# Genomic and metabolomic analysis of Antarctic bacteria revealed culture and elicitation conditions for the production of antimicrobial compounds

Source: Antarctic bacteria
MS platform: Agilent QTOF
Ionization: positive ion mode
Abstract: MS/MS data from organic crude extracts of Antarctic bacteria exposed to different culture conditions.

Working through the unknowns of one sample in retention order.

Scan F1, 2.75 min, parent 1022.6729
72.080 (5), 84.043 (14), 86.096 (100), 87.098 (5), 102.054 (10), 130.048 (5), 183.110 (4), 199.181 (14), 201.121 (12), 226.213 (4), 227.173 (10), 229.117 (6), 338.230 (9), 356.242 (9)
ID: Ion C52H92N7O13+, likely [M+H]+ of C52H91N7O13; structure open.
Chance of each structure for C52H91N7O13 [M+H]+: Surfactin B, CC(C)CCCCCCCCC1CC(=O)NC(CCC(=O)O)C(=O)NC(CC(C)C)C(=O)NC(CC(C)C)C(=O)NC(C(C)C)C(=O)NC(CC(=O)O)C(=O)NC(CC(C)C)C(=O)NC(CC(C)C)C(=O)O1, p=0.30; CCC(C)CCCCCCCC1CC(=O)NC(CCC(=O)O)C(=O)NC(CC(C)C)C(=O)NC(CC(C)C)C(=O)NC(C(C)C)C(=O)NC(CC(=O)O)C(=O)NC(CC(C)C)C(=O)NC(CC(C)C)C(=O)O1, p=0.17; CCC(C)C1NC(=O)C(CC(C)C)NC(=O)C(CC(=O)O)NC(=O)C(C(C)C)NC(=O)C(CC(C)C)NC(=O)C(CC(C)C)NC(=O)C(CCC(=O)O)NC(=O)CC(CCCCCCCCC(C)C)OC1=O, p=0.16; Surfactin, CCCCCCCCCCCC1CC(=O)NC(CCC(=O)O)C(=O)NC(CC(C)C)C(=O)NC(CC(C)C)C(=O)NC(C(C)C)C(=O)NC(CC(=O)O)C(=O)NC(CC(C)C)C(=O)NC(CC(C)C)C(=O)O1, p=0.09; not listed, p=0.28
Fragment ions: 72.080 = C4H10N+; 84.043 = C4H6NO+; 86.096 = C5H12N+; 102.054 = C4H8NO2+; 130.048 = C5H8NO3+; 199.181 = C11H23N2O+

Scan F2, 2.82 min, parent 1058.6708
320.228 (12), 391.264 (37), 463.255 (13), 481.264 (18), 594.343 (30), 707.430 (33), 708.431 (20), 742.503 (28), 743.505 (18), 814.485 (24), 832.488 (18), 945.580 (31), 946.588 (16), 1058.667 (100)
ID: [M+Na]+ of C53H93N7O13; a weak lead is CC(C)CCCCCCCCCCC1OC(=O)C(CC(C)C)NC(=O)C(CC(C)C)NC(=O)C(CC(=O)O)NC(=O)C(C(C)C)NC(=O)C(CC(C)C)NC(=O)C(CC(C)C)NC(=O)C(CCC(=O)O)NC1=O or something close to it.

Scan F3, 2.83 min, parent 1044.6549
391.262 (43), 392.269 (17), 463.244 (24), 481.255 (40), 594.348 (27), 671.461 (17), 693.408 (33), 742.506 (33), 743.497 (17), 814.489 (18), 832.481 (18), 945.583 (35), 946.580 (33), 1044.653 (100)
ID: Ion C52H91N7NaO13+, likely [M+Na]+ of C52H91N7O13; structure open. Likely class: Peptidomimetics.
Chance of each structure for C52H91N7O13 [M+Na]+: Surfactin B, CC(C)CCCCCCCCC1CC(=O)NC(CCC(=O)O)C(=O)NC(CC(C)C)C(=O)NC(CC(C)C)C(=O)NC(C(C)C)C(=O)NC(CC(=O)O)C(=O)NC(CC(C)C)C(=O)NC(CC(C)C)C(=O)O1, p=0.15; Surfactin, CCCCCCCCCCCC1CC(=O)NC(CCC(=O)O)C(=O)NC(CC(C)C)C(=O)NC(CC(C)C)C(=O)NC(C(C)C)C(=O)NC(CC(=O)O)C(=O)NC(CC(C)C)C(=O)NC(CC(C)C)C(=O)O1, p=0.10; not listed, p=0.75

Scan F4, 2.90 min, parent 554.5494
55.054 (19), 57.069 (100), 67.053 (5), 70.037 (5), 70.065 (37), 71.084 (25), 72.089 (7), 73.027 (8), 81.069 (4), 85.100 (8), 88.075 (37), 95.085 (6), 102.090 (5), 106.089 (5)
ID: Ion formula probably C35H72NO3+.
Fragment ions: 55.054 = C4H7+; 57.069 = C4H9+; 67.053 = C5H7+; 71.084 = C5H11+; 73.027 = C3H5O2+; 81.069 = C6H9+; 85.100 = C6H13+; 95.085 = C7H11+

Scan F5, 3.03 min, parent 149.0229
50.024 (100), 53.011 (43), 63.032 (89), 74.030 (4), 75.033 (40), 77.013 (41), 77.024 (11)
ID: Ion formula probably C8H5O3+. A better scan would help confirm this. Some main peaks are unassigned, so the spectrum may be mixed.

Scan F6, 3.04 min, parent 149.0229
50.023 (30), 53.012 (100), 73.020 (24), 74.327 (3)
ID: Ion formula probably C8H5O3+. A better scan would help confirm this. Some main peaks are unassigned, so the spectrum may be mixed.

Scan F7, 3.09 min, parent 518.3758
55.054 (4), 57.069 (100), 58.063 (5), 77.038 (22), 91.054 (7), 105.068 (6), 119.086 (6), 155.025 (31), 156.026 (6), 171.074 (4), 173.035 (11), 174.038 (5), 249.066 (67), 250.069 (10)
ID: Ion C31H53NO3P+, likely [M+NH4]+ of C31H49O3P; structure open. Likely class: Benzene and substituted derivatives.
Fragment ions: 57.069 = C4H9+; 77.038 = C6H5+; 91.054 = C7H7+; 105.068 = C8H9+; 119.086 = C9H11+; 173.035 = C7H10O3P+; 249.066 = C13H14O3P+

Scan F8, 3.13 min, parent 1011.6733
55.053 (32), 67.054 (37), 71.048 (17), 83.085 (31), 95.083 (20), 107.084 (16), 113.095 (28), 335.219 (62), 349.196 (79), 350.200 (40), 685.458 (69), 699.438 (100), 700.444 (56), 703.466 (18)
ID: Ion formula probably C57H96NaO13+.
Fragment ions: 55.053 = C4H7+; 67.054 = C5H7+; 71.048 = C4H7O+; 83.085 = C6H11+; 113.095 = C7H13O+
